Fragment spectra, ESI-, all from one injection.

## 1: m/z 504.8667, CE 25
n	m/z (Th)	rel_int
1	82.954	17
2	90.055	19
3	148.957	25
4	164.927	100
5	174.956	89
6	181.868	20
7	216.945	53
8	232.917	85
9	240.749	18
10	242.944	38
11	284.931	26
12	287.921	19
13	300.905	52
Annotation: Reads as inorganic or metal-containing ion. (p = 0.80). Elutes at 6.9 min.

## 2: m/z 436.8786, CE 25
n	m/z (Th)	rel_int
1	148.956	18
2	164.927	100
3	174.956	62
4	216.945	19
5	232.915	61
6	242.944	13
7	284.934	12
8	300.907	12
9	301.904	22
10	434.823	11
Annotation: Reads as inorganic or metal-containing ion. (p = 0.80). Elutes at 6.9 min.

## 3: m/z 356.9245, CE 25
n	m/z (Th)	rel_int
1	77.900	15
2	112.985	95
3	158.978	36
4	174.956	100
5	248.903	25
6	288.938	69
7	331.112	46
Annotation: Reads as inorganic or metal-containing ion. (p = 0.80) The spectrum may be mixed. Elutes at 7.0 min.

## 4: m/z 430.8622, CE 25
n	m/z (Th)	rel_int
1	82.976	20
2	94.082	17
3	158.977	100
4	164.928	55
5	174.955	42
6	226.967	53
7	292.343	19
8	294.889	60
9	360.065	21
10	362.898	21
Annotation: Reads as inorganic or metal-containing ion. (p = 0.80) The spectrum may be mixed. Elutes at 6.9 min.

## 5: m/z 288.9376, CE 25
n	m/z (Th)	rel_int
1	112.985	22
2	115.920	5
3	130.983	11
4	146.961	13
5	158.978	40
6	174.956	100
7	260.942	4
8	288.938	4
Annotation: Reads as inorganic or metal-containing ion. (p = 0.80). Elutes at 7.0 min.

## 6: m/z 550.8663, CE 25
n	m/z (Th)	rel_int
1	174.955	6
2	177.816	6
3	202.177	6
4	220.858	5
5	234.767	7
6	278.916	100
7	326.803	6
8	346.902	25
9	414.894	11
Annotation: Reads as inorganic or metal-containing ion. (p = 0.80). Elutes at 6.9 min.

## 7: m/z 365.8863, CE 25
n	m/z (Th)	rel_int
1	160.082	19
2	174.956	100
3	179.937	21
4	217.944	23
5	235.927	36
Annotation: Reads as inorganic or metal-containing ion. (p = 0.65). Elutes at 6.9 min.

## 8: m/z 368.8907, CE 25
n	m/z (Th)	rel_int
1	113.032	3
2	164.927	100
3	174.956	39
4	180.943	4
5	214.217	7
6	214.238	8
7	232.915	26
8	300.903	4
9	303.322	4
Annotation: Reads as inorganic or metal-containing ion. (p = 0.80). Elutes at 6.9 min.

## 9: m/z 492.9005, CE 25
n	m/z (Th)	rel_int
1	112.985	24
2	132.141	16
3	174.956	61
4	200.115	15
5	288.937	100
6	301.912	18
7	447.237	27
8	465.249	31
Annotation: Reads as inorganic or metal-containing ion. (p = 0.80) The spectrum may be mixed. Elutes at 6.9 min.

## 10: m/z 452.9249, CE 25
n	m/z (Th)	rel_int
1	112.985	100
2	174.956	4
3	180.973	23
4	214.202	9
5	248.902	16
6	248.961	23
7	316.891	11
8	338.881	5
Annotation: Reads as inorganic or metal-containing ion. (p = 0.80). Elutes at 6.9 min.

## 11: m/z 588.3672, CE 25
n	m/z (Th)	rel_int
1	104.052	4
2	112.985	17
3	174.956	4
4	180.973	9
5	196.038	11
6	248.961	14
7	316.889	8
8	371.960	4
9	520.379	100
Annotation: Tentatively the lipid LPE O-22:1 (C27H56NO6P, [M-H+HCOONa]-). This ion alone may not settle the call. (p = 0.58). Elutes at 6.9 min.
Annotated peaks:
520.379 C27H55NO6P- (CHNaO2 lost)

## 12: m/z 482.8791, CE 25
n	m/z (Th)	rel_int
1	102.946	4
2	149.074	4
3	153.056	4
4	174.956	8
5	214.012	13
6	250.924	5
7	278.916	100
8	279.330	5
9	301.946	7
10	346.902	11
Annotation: Reads as inorganic or metal-containing ion. (p = 0.80). Elutes at 6.8 min.

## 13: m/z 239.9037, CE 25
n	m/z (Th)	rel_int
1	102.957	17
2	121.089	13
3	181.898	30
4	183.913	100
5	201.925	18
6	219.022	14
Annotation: Reads as inorganic or metal-containing ion. (p = 0.80). Elutes at 6.9 min.

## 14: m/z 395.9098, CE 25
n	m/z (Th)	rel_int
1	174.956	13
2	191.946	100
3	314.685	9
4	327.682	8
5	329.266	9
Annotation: Reads as inorganic or metal-containing ion. (p = 0.65). Elutes at 6.8 min.

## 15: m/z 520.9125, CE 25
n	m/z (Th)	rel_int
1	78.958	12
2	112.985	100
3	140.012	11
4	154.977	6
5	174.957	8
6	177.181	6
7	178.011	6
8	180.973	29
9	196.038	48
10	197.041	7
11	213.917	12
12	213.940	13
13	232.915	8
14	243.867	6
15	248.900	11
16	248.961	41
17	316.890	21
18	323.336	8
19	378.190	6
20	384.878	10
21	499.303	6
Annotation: Reads as inorganic or metal-containing ion. (p = 0.80) The spectrum may be mixed. Elutes at 6.9 min.

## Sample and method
Organism: Homo sapiens
Instrument: ABI Sciex 6600 TripleTOF
Strain: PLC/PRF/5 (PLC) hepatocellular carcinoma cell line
Material: Cultured cells
Genotype: circLARP2 knockout
Sample: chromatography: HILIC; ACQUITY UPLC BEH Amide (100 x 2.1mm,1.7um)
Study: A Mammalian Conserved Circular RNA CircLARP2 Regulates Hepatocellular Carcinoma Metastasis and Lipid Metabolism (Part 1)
